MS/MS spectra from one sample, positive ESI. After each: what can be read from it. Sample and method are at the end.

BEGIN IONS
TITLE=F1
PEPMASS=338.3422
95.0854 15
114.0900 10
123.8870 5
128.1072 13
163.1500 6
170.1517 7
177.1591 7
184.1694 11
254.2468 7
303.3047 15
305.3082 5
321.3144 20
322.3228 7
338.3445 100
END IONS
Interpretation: Tentatively the lipid FA 22:1 amide (C22H43NO, [M+H]+). Observed at 354 s.
Peak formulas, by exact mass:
- 338.3445: precursor
- 321.3144: C22H41O+ (NH3 lost)
- 303.3047: C22H39+ (H2O + NH3 lost)
- 254.2468: C16H32NO+ (C6H12 lost)
- 184.1694: C11H22NO+
- 163.1500: C12H19+
- 128.1072: C7H14NO+
- 114.0900: C6H12NO+
- 95.0854: C7H11+

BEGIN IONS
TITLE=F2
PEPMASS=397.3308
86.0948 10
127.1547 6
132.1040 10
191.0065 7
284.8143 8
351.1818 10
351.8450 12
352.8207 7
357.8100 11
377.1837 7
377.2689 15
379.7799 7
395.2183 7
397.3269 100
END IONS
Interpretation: Small ions: 86.0948 C5H12N+. Often a marker: 86.0948 (leucine or isoleucine immonium); isomers are possible. Formula: undetermined. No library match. Observed at 342 s.

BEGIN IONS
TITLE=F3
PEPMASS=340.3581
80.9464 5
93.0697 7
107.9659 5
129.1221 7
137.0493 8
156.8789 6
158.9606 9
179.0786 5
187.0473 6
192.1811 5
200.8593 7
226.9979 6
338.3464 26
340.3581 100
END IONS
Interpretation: Tentative composition C22H46NO+. This scan alone may not settle the call. Observed at 380 s.

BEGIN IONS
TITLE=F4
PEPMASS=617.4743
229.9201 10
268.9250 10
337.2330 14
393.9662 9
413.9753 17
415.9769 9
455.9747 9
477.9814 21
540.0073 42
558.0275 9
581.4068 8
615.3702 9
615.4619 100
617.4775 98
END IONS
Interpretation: Tentative composition C36H66NaO6+. This scan alone may not settle the call. Observed at 341 s.

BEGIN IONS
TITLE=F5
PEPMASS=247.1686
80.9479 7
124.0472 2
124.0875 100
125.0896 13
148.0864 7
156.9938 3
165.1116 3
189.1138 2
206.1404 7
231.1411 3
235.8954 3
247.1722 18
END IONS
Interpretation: Tentative composition C12H19N6+. This scan alone may not settle the call. Observed at 411 s.
Peak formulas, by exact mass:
- 206.1404: C10H16N5+ (C2H3N lost)
- 148.0864: C8H10N3+ (C4H9N3 lost)
- 124.0875: C6H10N3+

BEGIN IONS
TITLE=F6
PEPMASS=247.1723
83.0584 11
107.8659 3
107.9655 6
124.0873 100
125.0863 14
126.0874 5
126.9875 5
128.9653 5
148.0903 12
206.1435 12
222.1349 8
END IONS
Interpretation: Tentative composition C16H23O2+. This scan alone may not settle the call. Observed at 353 s.

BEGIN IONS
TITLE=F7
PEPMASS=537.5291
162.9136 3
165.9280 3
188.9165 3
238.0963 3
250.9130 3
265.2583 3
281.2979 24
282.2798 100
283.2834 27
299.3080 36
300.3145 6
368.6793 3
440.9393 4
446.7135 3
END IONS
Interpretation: Tentatively N-[2-(hexadecanoylamino)ethyl]hexadecanamide, CCCCCCCCCCCCCCCC(=O)NCCNC(=O)CCCCCCCCCCCCCCC or a related isomer (C34H68N2O2, [M+H]+). This scan alone may not settle the call. Observed at 362 s.
Peak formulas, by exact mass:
- 299.3080: C18H39N2O+
- 282.2798: C18H36NO+
- 281.2979: C18H37N2+
Chance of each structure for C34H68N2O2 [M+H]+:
- N-[2-(hexadecanoylamino)ethyl]hexadecanamide, CCCCCCCCCCCCCCCC(=O)NCCNC(=O)CCCCCCCCCCCCCCC, p=0.61
- none of these, p=0.39

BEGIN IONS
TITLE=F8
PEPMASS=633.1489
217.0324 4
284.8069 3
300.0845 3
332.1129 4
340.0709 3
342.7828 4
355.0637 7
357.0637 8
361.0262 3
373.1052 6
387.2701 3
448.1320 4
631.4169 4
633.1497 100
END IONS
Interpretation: Tentative composition C27H30NaO16+. This ion alone may not settle the call. Observed at 344 s.

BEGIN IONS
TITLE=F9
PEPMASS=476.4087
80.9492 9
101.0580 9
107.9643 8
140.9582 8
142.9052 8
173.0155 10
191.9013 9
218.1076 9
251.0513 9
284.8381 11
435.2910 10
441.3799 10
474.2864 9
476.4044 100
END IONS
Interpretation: Tentative composition C28H55NNaO3+. This ion alone may not settle the call. Observed at 352 s.

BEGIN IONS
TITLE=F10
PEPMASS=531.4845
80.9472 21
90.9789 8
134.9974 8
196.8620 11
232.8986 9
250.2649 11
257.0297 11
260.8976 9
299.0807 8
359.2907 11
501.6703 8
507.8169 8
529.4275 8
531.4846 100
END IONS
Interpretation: Ion formula C32H64N2NaO2+; adduct and structure open. This ion alone may not settle the call. Observed at 425 s.

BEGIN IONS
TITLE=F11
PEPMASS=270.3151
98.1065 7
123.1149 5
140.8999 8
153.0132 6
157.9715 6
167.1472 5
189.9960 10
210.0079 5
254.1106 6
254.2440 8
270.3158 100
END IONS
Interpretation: Tentative composition C18H40N+. Observed at 394 s.

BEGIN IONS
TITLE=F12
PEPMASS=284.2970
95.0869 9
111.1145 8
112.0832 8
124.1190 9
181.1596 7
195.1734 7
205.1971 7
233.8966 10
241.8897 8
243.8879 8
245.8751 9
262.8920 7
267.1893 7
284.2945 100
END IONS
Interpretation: Tentative composition C18H38NO+. This scan alone may not settle the call. Observed at 331 s.

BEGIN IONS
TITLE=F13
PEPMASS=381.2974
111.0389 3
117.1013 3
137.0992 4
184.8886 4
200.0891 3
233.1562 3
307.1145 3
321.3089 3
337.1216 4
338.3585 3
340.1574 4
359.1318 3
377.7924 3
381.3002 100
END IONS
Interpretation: Ion formula C21H42NaO4+; adduct and structure open. This ion alone may not settle the call. Observed at 334 s.

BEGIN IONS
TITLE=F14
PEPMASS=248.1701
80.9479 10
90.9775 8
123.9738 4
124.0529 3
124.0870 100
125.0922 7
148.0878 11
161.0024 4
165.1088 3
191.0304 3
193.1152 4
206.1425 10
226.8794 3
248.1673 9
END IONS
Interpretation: Tentative composition C12H19N6+. What was isolated is the M+1 isotope of that ion. Observed at 409 s.

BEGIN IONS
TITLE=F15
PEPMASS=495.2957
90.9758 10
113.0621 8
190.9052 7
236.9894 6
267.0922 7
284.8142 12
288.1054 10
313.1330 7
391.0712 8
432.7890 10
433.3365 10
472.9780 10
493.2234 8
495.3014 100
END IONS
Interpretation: Tentative composition C29H45NaO3P+. This ion alone may not settle the call. Observed at 353 s.

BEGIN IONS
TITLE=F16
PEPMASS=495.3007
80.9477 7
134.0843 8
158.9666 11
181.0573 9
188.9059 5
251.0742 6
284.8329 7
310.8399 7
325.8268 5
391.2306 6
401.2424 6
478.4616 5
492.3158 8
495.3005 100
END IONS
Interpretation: Ion formula C29H45NaO3P+; adduct and structure open. This ion alone may not settle the call. Observed at 355 s.

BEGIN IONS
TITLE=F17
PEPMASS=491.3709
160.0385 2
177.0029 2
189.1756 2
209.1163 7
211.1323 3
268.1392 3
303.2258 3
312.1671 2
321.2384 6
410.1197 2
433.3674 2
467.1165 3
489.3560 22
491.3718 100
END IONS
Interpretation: Tentative composition C30H51O5+. This scan alone may not settle the call. Observed at 327 s.

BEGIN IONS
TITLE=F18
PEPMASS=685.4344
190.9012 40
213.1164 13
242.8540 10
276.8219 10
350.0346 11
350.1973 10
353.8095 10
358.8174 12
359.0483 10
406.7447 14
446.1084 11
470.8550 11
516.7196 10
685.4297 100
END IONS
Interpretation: Ion formula C42H63NaO4P+; adduct and structure open. This ion alone may not settle the call. Observed at 370 s.

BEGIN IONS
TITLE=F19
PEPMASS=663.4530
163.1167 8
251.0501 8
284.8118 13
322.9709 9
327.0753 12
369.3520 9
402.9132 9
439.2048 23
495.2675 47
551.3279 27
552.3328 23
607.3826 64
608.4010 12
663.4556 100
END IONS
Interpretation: Ion formula C42H64O4P+; adduct and structure open. Observed at 374 s.

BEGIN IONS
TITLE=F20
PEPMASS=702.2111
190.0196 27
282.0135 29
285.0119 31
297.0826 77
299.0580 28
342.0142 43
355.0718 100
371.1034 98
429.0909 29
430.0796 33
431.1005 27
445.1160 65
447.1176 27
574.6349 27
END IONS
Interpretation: Reads as siloxane background ion. This scan alone may not settle the call. Observed at 364 s.

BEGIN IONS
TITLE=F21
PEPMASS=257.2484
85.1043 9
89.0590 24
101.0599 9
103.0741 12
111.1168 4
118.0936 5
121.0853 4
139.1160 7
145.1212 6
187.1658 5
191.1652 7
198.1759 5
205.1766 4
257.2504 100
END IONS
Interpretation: Ion formula C16H33O2+; adduct and structure open. Observed at 326 s.

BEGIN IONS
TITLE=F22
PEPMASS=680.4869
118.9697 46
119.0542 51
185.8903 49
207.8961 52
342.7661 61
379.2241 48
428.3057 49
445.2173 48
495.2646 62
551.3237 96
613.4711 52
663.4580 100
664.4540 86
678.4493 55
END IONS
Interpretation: Tentative composition C42H67NO4P+. This scan alone may not settle the call. Some main peaks are unassigned, so the spectrum may be mixed. Observed at 374 s.

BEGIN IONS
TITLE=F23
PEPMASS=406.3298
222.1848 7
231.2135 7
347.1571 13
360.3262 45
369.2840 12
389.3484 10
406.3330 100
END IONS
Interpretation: Tentative composition C25H44NO3+. This scan alone may not settle the call. Observed at 330 s.
Peak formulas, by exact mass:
- 406.3330: precursor
- 360.3262: C24H42NO+ (CH2O2 lost)
- 222.1848: C14H24NO+
Chance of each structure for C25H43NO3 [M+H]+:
- 2-(hexadecylamino)-3-(4-hydroxyphenyl)propanoic acid, CCCCCCCCCCCCCCCCNC(Cc1ccc(O)cc1)C(=O)O, p=0.10
- 2-(1-methyl-4-octadecanoylpyrrol-2-yl)acetic acid, CCCCCCCCCCCCCCCCCC(=O)c1cc(CC(=O)O)n(C)c1, p=0.05
- none of these, p=0.85

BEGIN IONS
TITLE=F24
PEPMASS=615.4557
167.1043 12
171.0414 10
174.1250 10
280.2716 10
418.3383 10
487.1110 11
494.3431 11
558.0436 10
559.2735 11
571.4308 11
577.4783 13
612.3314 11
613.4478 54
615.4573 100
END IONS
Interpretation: Tentative composition C36H64NaO6+. This scan alone may not settle the call. Observed at 330 s.

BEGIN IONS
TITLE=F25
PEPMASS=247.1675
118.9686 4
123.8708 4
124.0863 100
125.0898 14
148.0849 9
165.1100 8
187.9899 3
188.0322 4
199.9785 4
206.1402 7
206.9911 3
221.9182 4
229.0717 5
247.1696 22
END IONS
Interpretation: Tentative composition C12H19N6+. This scan alone may not settle the call. Observed at 361 s.
Peak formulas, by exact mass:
- 206.1402: C10H16N5+ (C2H3N lost)
- 124.0863: C6H10N3+

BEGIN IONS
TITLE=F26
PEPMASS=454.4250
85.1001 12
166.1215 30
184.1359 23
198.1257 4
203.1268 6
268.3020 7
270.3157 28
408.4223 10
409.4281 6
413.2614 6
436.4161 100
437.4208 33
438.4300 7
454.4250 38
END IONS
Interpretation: Tentatively 10-(octadecylamino)-10-oxodecanoic acid, CCCCCCCCCCCCCCCCCCNC(=O)CCCCCCCCC(=O)O or a related isomer (C28H55NO3, [M+H]+). Observed at 352 s.
Peak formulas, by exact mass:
- 454.4250: precursor
- 436.4161: C28H54NO2+ (H2O lost)
- 408.4223: C27H54NO+ (CH2O2 lost)
- 270.3157: C18H40N+
- 268.3020: C18H38N+
- 166.1215: C10H16NO+
- 85.1001: C6H13+
Chance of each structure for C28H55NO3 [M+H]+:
- 10-(octadecylamino)-10-oxodecanoic acid, CCCCCCCCCCCCCCCCCCNC(=O)CCCCCCCCC(=O)O, p=0.63
- none of these, p=0.37

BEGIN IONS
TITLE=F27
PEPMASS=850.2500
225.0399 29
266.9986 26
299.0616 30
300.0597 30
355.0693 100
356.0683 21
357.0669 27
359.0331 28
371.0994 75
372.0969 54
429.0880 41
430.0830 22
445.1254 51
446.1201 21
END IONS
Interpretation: Reads as siloxane background ion. This scan alone may not settle the call. Observed at 407 s.

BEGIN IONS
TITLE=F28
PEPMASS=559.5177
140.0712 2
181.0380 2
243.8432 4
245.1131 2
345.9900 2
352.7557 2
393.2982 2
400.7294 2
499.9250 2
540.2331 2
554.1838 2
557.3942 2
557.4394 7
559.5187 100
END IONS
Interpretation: Tentative composition C34H68N2NaO2+. This ion alone may not settle the call. Observed at 364 s.

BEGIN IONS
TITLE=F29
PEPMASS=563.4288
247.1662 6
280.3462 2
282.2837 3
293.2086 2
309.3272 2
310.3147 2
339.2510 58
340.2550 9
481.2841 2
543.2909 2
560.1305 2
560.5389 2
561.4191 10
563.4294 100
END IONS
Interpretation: Likely formula C32H60O6 ([M+Na]+, ion C32H60NaO6+). Observed at 328 s.
Peak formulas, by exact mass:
- 563.4294: precursor
- 247.1662: C14H24NaO2+

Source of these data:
Organism or sample type: Homo sapiens
Acquired on: maXis
Preparation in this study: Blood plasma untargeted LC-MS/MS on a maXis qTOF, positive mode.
Sample: material: blood plasma; time: 240 min after dosing; clinical group: before antibiotics; method: LC-MS/MS positive mode maXis; treatment: probe drugs (omeprazole, dextromethorphan, caffeine, midazolam)
Study: INN - Drug Metabolism Blood
